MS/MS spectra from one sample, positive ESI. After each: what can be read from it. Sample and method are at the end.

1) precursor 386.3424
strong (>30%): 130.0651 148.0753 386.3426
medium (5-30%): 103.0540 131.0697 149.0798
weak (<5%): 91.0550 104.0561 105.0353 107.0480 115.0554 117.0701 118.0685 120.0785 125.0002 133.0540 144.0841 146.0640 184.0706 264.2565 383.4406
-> Ranked ion formulas (unconfirmed): C26H44NO+, score 0.86. Top candidate: [M+H]+ of C26H43NO. If C26H44NO+: peaks explained: 148.0753 C9H10NO+, 130.0651 C9H8N+, 103.0540 C8H7+. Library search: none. It comes off at 9.9 min.

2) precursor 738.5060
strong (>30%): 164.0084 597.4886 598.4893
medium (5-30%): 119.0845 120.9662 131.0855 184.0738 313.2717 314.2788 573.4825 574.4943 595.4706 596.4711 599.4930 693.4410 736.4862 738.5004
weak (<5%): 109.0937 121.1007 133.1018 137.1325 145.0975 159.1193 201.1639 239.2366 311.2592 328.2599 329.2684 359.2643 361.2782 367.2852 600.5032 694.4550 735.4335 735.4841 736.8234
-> The ion is C41H73NO8P+. It comes off at 10.6 min.

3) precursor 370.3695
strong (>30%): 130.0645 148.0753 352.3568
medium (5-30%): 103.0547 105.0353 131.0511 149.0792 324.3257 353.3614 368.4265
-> Ranked ion formulas (unconfirmed): C23H48NO2+, score 0.82. Top candidate: [M+H]+ of C23H47NO2. If C23H48NO2+: fragments: 352.3568 C23H46NO+, 324.3257 C21H42NO+. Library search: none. It comes off at 9.7 min.

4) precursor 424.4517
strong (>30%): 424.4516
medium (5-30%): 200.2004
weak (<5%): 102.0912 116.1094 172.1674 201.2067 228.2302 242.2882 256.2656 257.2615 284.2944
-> Tentatively N-hexadecyldodecanamide, CCCCCCCCCCCCCCCCNC(=O)CCCCCCCCCCC or a related isomer (C28H57NO, [M+H]+). A better scan would help confirm this. (p = 0.51). It comes off at 11.4 min.
Fragment ions: 102.0912 C5H12NO+; 200.2004 C12H26NO+; 284.2944 C18H38NO+; 424.4516 C28H58NO+ (precursor)
Ranked candidates for C28H57NO [M+H]+: N-hexadecyldodecanamide, CCCCCCCCCCCCCCCCNC(=O)CCCCCCCCCCC, p=0.35; N-tetradecyltetradecanamide, CCCCCCCCCCCCCCNC(=O)CCCCCCCCCCCCC, p=0.22; N-dodecylhexadecanamide, CCCCCCCCCCCCCCCC(=O)NCCCCCCCCCCCC, p=0.04; other, p=0.39

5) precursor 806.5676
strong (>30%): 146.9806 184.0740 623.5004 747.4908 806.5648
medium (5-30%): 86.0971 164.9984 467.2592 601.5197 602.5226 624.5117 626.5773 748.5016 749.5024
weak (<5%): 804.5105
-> Best ion formula, uncertain: C44H82NNaO8P+. Likely class: Glycerophospholipids. (p = 0.74). It comes off at 8.9 min.
Fragment ions: 86.0971 C5H12N+; 146.9806 C2H5NaO4P+; 184.0740 C5H15NO4P+; 601.5197 C39H69O4+; 747.4908 C41H73NaO8P+ (loss of C3H9N); 748.5016 C41H74NaO8P+•; 806.5648 C44H82NNaO8P+ (precursor)

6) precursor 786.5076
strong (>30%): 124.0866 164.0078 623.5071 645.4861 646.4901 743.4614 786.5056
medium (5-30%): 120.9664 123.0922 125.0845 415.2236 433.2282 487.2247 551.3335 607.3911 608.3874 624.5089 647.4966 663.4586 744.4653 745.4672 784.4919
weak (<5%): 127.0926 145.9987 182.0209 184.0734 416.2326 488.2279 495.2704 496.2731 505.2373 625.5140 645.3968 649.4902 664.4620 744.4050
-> Tentatively the lipid PE 38:6 (C43H74NO8P, [M+Na]+). A better scan would help confirm this. (p = 0.50). It comes off at 11.8 min.
Fragment ions: 164.0078 C2H8NNaO4P+; 743.4614 C41H69NaO8P+ (loss of C2H5N); 786.5056 C43H74NNaO8P+ (precursor)

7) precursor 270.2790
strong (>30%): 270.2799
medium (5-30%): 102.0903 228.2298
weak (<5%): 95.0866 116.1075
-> Ion C17H36NO+, likely [M+H]+ of C17H35NO; structure open. It comes off at 8.6 min.

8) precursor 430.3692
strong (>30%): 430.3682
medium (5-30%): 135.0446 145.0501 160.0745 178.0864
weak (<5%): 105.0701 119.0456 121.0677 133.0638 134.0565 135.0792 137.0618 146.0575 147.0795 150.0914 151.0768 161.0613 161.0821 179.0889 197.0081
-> Small ions: 161.0821 C8H9N4+, 150.0914 C9H12NO+, 105.0701 C8H9+. Formula: undetermined. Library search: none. It comes off at 10.2 min.

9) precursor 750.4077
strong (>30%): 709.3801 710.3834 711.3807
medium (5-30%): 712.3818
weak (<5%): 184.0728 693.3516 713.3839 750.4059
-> Ranked ion formulas (unconfirmed): C39H60NO13+, score 0.14. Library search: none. It comes off at 13.1 min.

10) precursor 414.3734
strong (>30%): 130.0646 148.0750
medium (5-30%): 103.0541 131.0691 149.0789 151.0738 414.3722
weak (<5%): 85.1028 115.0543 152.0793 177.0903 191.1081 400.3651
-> Ion C28H48NO+, likely [M+H]+ of C28H47NO; structure open. (p = 0.70). It comes off at 10.4 min.
Fragment ions: 103.0541 C8H7+; 115.0543 C9H7+; 130.0646 C9H8N+; 148.0750 C9H10NO+; 414.3722 C28H48NO+ (precursor)
Ranked candidates for C28H47NO [M+H]+: CCCCCCCCCCCCCCCCCCCNC(=O)C=Cc1ccccc1 (in silico), p=0.14; other, p=0.86

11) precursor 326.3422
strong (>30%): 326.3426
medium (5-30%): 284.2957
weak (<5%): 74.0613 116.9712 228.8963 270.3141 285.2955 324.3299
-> Best ion formula, uncertain: C21H44NO+. A better scan would help confirm this. It comes off at 9.8 min.

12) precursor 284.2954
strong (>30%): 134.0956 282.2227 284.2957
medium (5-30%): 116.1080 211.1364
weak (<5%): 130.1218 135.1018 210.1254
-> Best ion formula, uncertain: C18H38NO+. It comes off at 8.8 min.

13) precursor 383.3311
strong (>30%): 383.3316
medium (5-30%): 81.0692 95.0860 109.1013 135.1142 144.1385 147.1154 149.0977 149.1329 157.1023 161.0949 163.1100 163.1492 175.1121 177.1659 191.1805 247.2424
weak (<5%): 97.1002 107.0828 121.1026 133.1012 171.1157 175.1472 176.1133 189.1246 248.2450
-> Small ions: 149.1329 C11H17+, 144.1385 C8H18NO+, 133.1012 C10H13+, 109.1013 C8H13+, 95.0860 C7H11+, 81.0692 C6H9+. Formula: undetermined. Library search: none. It comes off at 10.6 min.

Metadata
Source given for the study: food metagenome
Acquired on: maXis
Study design: Untargeted metabolomics of a plate of diverse complex foods from the Global FoodOmics project, extracted with ethanol. The runs cover many different foods with no controlled comparison, plus solvent blanks and a standard mix.
Preparation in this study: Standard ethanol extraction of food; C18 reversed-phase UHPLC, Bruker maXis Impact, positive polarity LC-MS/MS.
Method: C18 RP-UHPLC, maXis Impact, positive LC-MS/MS
Material: Egg_omelet_or_scrambled_egg_from_fast_food_restaurant
Extract: ethanol
Title: GFOP - Food - Plate13 complex
